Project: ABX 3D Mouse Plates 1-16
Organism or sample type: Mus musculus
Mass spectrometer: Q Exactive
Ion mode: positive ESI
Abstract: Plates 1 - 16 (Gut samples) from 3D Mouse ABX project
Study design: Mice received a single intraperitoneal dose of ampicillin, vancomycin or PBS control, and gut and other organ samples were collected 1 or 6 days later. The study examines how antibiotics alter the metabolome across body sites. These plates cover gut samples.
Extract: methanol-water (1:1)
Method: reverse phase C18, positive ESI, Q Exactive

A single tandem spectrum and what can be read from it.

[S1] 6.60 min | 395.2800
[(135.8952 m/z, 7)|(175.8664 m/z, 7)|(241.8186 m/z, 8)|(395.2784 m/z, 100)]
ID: Tentative composition C23H39O5+. This ion alone may not settle the call.
